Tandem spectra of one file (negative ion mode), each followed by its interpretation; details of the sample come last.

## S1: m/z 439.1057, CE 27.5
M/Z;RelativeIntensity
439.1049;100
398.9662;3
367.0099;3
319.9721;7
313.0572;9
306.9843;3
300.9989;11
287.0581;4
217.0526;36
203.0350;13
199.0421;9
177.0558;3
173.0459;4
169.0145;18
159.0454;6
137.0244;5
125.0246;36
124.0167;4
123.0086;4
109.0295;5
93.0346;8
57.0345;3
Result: Small ions: 173.0459 C7H9O5-, 125.0246 C6H5O3-, 109.0295 C6H5O2-, 93.0346 C6H5O-, 57.0345 C3H5O-. Commonly read as 93.0346 (phenolate), though other structures fit.

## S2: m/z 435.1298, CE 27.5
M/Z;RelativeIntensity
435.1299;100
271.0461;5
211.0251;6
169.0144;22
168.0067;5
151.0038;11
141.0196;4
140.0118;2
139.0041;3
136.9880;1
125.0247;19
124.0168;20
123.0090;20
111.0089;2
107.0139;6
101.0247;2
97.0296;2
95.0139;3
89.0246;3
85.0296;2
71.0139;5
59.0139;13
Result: [M-H]- of C21H24O10; probably Phenethyl 6-galloylglucoside, O=C(OCC1OC(OCCc2ccccc2)C(O)C(O)C1O)c1cc(O)c(O)c(O)c1 or a near isomer. Likely class: Benzene and substituted derivatives. Estimated probability 0.75.
Ranked candidates for C21H24O10 [M-H]-: Phenethyl 6-galloylglucoside, O=C(OCC1OC(OCCc2ccccc2)C(O)C(O)C1O)c1cc(O)c(O)c(O)c1, p=0.75 | none of these, p=0.25
Annotated peaks: m/z 59.0139 C2H3O2- | m/z 71.0139 C3H3O2- | m/z 85.0296 C4H5O2- | m/z 89.0246 C3H5O3- | m/z 95.0139 C5H3O2- | m/z 97.0296 C5H5O2- | m/z 101.0247 C4H5O3- | m/z 111.0089 C5H3O3- | m/z 124.0168 C6H4O3-• | m/z 125.0247 C6H5O3- | m/z 141.0196 C6H5O4- | m/z 168.0067 C7H4O5-• | m/z 169.0144 C7H5O5- | m/z 211.0251 C9H7O6- | m/z 271.0461 C11H11O8- | m/z 435.1299 C21H23O10- (precursor)

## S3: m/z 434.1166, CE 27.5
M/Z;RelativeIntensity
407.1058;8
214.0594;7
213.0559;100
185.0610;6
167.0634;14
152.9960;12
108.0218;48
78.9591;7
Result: Tentatively CC(C)C(C(=O)OC(C#N)c1cccc(Oc2ccc(O)cc2)c1)c1ccc(Cl)cc1 or a related isomer (C25H22ClNO4, [M-H]-). Estimated probability 0.51.
Ranked candidates for C25H22ClNO4 [M-H]-: CC(C)C(C(=O)OC(C#N)c1cccc(Oc2ccc(O)cc2)c1)c1ccc(Cl)cc1, p=0.40 | CC(C)C(C(=O)OC(C#N)c1cccc(Oc2ccccc2O)c1)c1ccc(Cl)cc1, p=0.09 | none of these, p=0.51
Annotated peaks: m/z 78.9591 CClO2- | m/z 108.0218 C3H7ClNO- | m/z 152.9960 C4H6ClO4- | m/z 167.0634 C10H12Cl- | m/z 185.0610 C12H9O2- | m/z 213.0559 C13H9O3- | m/z 407.1058 C24H20ClO4- loss of HCN

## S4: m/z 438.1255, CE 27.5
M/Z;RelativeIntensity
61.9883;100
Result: Tentative formulas, best first: C20H25ClN3O4S-, score 0.52.

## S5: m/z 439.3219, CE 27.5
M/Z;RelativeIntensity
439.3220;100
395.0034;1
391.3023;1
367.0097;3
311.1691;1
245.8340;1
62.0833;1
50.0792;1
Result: Ion formula probably C29H43O3-.

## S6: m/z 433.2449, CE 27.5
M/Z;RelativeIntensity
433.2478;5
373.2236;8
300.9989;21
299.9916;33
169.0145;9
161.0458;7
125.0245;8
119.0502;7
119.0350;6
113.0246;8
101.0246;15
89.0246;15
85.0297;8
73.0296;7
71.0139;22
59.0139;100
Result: Likely formula C21H38O9 ([M-H]-, ion C21H37O9-). Estimated probability 0.80.
Annotated peaks: m/z 59.0139 C2H3O2- | m/z 71.0139 C3H3O2- | m/z 73.0296 C3H5O2- | m/z 85.0297 C4H5O2- | m/z 89.0246 C3H5O3- | m/z 101.0246 C4H5O3- | m/z 113.0246 C5H5O3- | m/z 119.0350 C4H7O4- | m/z 119.0502 C8H7O- | m/z 125.0245 C6H5O3- | m/z 161.0458 C6H9O5- | m/z 169.0145 C7H5O5- | m/z 373.2236 C19H33O7- loss of C2H4O2 | m/z 433.2478 C21H37O9- (precursor)

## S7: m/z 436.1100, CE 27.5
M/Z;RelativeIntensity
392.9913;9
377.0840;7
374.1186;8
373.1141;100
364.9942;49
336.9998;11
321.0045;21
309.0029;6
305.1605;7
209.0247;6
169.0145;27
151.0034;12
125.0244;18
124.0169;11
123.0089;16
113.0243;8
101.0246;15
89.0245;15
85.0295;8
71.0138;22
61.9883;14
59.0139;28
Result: Small ions: 125.0244 C6H5O3-, 113.0243 C5H5O3-, 101.0246 C4H5O3-, 89.0245 C3H5O3-, 85.0295 C4H5O2-, 71.0138 C3H3O2-, 59.0139 C2H3O2-.

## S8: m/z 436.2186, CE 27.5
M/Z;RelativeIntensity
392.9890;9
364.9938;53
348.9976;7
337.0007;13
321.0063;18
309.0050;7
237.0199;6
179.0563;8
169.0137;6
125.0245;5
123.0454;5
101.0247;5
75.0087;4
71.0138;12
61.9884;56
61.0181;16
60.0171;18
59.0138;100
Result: Ion formula probably C19H34NO10-. Estimated probability 0.58.
Annotated peaks: m/z 59.0138 C2H3O2- | m/z 71.0138 C3H3O2- | m/z 75.0087 C2H3O3- | m/z 101.0247 C4H5O3- | m/z 123.0454 C7H7O2- | m/z 125.0245 C6H5O3- | m/z 169.0137 C7H5O5- | m/z 179.0563 C6H11O6-

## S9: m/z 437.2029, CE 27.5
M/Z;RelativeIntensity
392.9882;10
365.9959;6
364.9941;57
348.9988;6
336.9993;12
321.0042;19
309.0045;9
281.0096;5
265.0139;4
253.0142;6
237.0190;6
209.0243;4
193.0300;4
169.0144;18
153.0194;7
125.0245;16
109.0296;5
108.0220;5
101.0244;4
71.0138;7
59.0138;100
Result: Ion formula probably C19H33O11-. Estimated probability 0.65.
Annotated peaks: m/z 59.0138 C2H3O2- | m/z 71.0138 C3H3O2- | m/z 101.0244 C4H5O3- | m/z 109.0296 C6H5O2- | m/z 125.0245 C6H5O3- | m/z 153.0194 C7H5O4- | m/z 169.0144 C7H5O5-

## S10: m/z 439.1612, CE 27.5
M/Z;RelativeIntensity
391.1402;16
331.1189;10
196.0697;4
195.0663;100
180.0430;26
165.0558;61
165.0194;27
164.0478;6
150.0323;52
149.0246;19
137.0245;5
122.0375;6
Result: [M-H]- of C21H28O10; best candidate, uncertain: COc1cc(C(O)C(CO)Oc2c(OC)cc(C(O)C(O)CO)cc2OC)ccc1O. Estimated probability 0.64.
Ranked candidates for C21H28O10 [M-H]-: COc1cc(C(O)C(CO)Oc2c(OC)cc(C(O)C(O)CO)cc2OC)ccc1O, p=0.64 | none of these, p=0.36
Annotated peaks: m/z 137.0245 C7H5O3- | m/z 149.0246 C8H5O3- | m/z 150.0323 C8H6O3-• | m/z 165.0194 C8H5O4- | m/z 165.0558 C9H9O3- | m/z 180.0430 C9H8O4-• | m/z 195.0663 C10H11O4- | m/z 331.1189 C18H19O6- | m/z 391.1402 C20H23O8- loss of CH4O2

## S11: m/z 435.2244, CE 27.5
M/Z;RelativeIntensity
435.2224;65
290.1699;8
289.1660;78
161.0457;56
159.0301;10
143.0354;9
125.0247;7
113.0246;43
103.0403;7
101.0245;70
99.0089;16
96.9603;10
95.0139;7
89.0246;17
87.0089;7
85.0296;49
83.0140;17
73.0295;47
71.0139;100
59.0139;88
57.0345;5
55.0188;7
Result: Tentatively C=CC(CCCCC)OC1OC(COC2OC(C)C(O)C(O)C2O)C(O)C(O)C1O or a related isomer (C20H36O10, [M-H]-). Likely class: Fatty Acyls. Estimated probability 0.51.
Ranked candidates for C20H36O10 [M-H]-: C=CC(CCCCC)OC1OC(COC2OC(C)C(O)C(O)C2O)C(O)C(O)C1O, p=0.35 | none of these, p=0.65
Annotated peaks: m/z 55.0188 C3H3O- | m/z 57.0345 C3H5O- | m/z 59.0139 C2H3O2- | m/z 71.0139 C3H3O2- | m/z 73.0295 C3H5O2- | m/z 83.0140 C4H3O2- | m/z 85.0296 C4H5O2- | m/z 87.0089 C3H3O3- | m/z 89.0246 C3H5O3- | m/z 95.0139 C5H3O2- | m/z 99.0089 C4H3O3- | m/z 101.0245 C4H5O3- | m/z 103.0403 C4H7O3- | m/z 113.0246 C5H5O3- | m/z 125.0247 C6H5O3- | m/z 143.0354 C6H7O4- | m/z 159.0301 C6H7O5- | m/z 161.0457 C6H9O5- | m/z 289.1660 C14H25O6- | m/z 435.2224 C20H35O10- (precursor)

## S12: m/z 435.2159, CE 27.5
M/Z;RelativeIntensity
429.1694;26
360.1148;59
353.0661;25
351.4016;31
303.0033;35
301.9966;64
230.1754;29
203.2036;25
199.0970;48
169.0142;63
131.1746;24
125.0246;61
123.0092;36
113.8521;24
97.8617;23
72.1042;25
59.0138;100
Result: Small ions: 125.0246 C6H5O3-, 59.0138 C2H3O2-.

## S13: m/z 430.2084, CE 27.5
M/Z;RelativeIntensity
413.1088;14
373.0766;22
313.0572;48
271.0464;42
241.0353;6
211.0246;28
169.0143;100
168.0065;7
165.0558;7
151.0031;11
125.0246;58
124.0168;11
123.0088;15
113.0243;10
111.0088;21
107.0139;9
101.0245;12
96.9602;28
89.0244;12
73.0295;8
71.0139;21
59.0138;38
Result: Ion formula probably C20H32NO9-. Estimated probability 0.58.
Annotated peaks: m/z 59.0138 C2H3O2- | m/z 71.0139 C3H3O2- | m/z 73.0295 C3H5O2- | m/z 89.0244 C3H5O3- | m/z 101.0245 C4H5O3- | m/z 111.0088 C5H3O3- | m/z 113.0243 C5H5O3- | m/z 124.0168 C6H4O3-• | m/z 125.0246 C6H5O3- | m/z 165.0558 C9H9O3- | m/z 169.0143 C7H5O5- | m/z 211.0246 C9H7O6- | m/z 241.0353 C10H9O7- | m/z 271.0464 C11H11O8-

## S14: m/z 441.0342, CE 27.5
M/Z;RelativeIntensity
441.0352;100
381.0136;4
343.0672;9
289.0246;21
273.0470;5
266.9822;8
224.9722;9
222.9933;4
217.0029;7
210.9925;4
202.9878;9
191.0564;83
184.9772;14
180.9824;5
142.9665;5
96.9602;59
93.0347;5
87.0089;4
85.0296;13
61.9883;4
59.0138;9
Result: Ion formula probably C14H17O14S-. Estimated probability 0.58.
Annotated peaks: m/z 59.0138 C2H3O2- | m/z 85.0296 C4H5O2- | m/z 87.0089 C3H3O3- | m/z 93.0347 C6H5O- | m/z 96.9602 HO4S- | m/z 142.9665 CH3O6S- | m/z 180.9824 C4H5O6S- | m/z 184.9772 C3H5O7S- | m/z 191.0564 C7H11O6- | m/z 202.9878 C3H7O8S- | m/z 210.9925 C5H7O7S- | m/z 217.0029 C4H9O8S- | m/z 224.9722 C5H5O8S- | m/z 266.9822 C7H7O9S- | m/z 273.0470 C7H13O11- | m/z 289.0246 C7H13O10S- | m/z 343.0672 C14H15O10- loss of H2O4S | m/z 381.0136 C12H13O12S- loss of C2H4O2 | m/z 441.0352 C14H17O14S- (precursor)

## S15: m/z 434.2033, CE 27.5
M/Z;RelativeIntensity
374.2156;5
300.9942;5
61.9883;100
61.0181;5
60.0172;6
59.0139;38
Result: Tentative formulas, best first: C19H32NO10-, score 0.88. Small ions: 59.0139 C2H3O2-.

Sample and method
Source given for the study: Stachyurus yunnanensis
Instrument: Q Exactive
Study: Reference metabolome of Stachyurus yunnanensis, several tissues, redundant spectra removed
